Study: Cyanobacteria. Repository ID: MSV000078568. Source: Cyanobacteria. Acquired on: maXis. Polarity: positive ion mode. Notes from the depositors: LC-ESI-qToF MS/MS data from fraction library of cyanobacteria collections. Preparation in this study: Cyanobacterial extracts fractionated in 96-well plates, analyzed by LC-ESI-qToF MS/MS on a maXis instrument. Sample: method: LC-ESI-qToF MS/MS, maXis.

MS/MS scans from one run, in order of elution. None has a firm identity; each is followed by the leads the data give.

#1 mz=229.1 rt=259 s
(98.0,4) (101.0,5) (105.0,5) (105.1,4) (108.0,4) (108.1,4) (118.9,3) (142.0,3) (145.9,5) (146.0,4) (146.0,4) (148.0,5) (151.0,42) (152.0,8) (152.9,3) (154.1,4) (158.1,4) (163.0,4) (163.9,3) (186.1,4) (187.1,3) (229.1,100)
Tentative composition C14H13O3+.
Possible structures for C14H12O3 [M+H]+ (probability): 0.34 oxybenzone, COc1ccc(C(=O)c2ccccc2)c(O)c1 | 0.07 (2-hydroxy-5-methoxyphenyl)-phenylmethanone, COc1ccc(O)c(C(=O)c2ccccc2)c1 | 0.59 not listed

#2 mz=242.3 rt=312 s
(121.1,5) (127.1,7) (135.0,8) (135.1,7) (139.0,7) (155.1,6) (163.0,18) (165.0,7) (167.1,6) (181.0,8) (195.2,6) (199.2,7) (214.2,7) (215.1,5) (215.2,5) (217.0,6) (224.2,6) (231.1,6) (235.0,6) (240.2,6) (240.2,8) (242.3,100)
Tentative composition C16H36N+.

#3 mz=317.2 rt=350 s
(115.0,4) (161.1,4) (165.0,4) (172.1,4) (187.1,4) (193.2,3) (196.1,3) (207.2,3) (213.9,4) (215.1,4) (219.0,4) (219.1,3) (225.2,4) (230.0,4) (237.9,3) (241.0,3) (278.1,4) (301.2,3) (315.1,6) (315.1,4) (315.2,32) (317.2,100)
Tentative composition C18H30NaO3+. Another ion of the same compound would help confirm this.

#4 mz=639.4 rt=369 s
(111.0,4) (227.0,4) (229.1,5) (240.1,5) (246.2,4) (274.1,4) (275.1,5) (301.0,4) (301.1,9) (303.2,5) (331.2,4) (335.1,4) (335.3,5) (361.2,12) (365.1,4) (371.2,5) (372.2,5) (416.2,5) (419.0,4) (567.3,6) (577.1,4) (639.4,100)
Tentative composition C33H60NaO10+. Another ion of the same compound would help confirm this.

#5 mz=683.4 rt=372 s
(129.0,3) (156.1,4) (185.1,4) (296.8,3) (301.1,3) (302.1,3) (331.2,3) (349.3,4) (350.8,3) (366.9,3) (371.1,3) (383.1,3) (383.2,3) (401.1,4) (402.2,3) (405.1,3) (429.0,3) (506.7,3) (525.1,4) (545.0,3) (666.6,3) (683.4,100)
Tentative composition C35H64NaO11+. Another ion of the same compound would help confirm this.

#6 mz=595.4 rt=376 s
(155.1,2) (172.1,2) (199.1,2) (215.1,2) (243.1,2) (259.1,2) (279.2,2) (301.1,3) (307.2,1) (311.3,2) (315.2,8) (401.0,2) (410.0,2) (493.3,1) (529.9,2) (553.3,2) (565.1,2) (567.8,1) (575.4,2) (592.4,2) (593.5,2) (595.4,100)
Tentative composition C31H56NaO9+. Another ion of the same compound would help confirm this.

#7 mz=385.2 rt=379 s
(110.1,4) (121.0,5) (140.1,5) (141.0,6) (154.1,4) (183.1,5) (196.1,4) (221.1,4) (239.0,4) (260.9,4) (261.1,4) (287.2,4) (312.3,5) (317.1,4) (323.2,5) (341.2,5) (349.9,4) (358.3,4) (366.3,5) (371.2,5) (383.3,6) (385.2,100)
Tentative composition C22H34NaO4+. A better scan would help confirm this.

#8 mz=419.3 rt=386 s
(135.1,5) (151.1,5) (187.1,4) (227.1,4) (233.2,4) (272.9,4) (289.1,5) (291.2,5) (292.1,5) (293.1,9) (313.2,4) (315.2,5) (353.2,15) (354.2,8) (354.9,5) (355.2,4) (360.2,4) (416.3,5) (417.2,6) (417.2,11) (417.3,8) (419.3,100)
Ion formula C23H40NaO5+; adduct and structure open. Another ion of the same compound would help confirm this.

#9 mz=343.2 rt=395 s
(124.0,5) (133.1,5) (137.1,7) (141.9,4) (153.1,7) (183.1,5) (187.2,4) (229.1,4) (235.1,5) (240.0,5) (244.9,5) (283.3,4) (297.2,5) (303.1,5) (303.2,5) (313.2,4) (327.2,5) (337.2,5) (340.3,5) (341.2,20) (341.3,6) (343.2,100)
Tentative composition C20H32NaO3+. Another ion of the same compound would help confirm this.

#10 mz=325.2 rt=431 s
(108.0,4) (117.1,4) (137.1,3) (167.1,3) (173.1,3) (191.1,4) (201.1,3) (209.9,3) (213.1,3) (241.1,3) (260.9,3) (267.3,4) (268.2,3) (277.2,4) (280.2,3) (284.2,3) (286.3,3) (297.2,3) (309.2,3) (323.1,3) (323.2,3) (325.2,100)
Tentative composition C20H30NaO2+. Another ion of the same compound would help confirm this.

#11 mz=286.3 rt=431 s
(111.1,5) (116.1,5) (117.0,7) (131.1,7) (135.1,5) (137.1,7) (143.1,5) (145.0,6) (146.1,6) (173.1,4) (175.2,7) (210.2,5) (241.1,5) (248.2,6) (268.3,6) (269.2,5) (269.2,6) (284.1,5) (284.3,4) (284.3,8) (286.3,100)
Ion formula C18H40NO+; adduct and structure open. A better scan would help confirm this.

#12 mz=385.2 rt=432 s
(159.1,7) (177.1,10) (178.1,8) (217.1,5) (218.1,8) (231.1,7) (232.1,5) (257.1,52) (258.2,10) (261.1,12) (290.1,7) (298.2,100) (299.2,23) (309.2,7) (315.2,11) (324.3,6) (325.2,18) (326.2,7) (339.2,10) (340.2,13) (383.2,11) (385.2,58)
Tentative composition C22H34NaO4+. A better scan would help confirm this.

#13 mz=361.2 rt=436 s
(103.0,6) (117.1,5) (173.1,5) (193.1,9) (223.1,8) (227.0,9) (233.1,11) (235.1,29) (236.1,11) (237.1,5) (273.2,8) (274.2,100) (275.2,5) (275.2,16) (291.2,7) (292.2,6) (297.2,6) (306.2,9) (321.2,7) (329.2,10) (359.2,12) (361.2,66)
Tentative composition C20H34NaO4+. A better scan would help confirm this.

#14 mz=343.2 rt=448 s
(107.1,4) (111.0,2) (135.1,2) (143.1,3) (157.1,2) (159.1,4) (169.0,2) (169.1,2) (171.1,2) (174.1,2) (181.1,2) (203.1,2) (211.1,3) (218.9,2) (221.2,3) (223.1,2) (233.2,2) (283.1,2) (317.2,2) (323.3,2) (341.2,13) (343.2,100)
Tentative composition C22H31O3+. A better scan would help confirm this.

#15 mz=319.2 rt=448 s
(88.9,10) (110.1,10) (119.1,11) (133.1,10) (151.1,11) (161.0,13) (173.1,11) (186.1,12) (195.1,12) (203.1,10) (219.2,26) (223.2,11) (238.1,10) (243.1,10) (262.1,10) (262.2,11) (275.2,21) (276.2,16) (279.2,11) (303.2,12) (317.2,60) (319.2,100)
Tentative composition C20H31O3+. A better scan would help confirm this.

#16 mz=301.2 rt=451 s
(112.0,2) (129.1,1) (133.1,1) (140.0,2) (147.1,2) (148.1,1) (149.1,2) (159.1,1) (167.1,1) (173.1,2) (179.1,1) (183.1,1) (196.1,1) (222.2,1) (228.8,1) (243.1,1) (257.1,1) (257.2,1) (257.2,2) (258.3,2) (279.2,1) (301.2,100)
Tentative composition C20H29O2+. A better scan would help confirm this.

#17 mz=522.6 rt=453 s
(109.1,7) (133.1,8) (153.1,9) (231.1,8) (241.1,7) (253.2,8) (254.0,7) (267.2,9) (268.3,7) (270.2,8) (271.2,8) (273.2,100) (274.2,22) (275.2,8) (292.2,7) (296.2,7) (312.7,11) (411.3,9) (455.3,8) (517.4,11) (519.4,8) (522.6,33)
Tentative composition C36H76N+. A better scan would help confirm this.

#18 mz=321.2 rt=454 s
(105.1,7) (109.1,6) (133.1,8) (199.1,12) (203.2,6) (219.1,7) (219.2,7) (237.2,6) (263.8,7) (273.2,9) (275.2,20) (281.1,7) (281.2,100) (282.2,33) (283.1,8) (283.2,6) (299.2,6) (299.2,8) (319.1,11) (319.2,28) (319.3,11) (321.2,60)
Tentative composition C20H33O3+. A better scan would help confirm this.

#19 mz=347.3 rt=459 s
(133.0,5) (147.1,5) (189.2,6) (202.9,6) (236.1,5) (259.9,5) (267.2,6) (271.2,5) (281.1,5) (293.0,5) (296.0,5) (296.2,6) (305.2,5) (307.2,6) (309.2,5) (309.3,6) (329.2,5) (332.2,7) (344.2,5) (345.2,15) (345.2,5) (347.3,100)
Tentative composition C22H35O3+. Another ion of the same compound would help confirm this.

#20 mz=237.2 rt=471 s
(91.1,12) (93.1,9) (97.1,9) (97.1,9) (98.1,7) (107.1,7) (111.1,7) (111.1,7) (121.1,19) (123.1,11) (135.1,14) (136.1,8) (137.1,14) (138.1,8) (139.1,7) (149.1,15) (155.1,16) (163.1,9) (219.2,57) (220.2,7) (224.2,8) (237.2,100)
Ion formula C16H29O+; adduct and structure open.

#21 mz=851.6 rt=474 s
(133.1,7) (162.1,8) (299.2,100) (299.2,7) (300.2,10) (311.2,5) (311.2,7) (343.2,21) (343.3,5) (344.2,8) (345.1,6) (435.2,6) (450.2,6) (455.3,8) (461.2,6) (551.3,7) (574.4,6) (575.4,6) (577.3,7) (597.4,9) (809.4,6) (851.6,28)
Tentative composition C54H84NaO6+. A better scan would help confirm this.
Possible structures for C27H42O3 [2M+Na]+ (probability): 0.18 diosgenin, CC1CCC2(OC1)OC1CC3C4CC=C5CC(O)CCC5(C)C4CCC3(C)C1C2C | 0.82 not listed

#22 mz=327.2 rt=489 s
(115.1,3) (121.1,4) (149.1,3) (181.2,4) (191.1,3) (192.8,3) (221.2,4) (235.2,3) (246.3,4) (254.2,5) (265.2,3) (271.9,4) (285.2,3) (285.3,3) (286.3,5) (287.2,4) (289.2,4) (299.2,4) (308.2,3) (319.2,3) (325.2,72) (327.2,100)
Ion formula C20H32NaO2+; adduct and structure open. Another ion of the same compound would help confirm this.
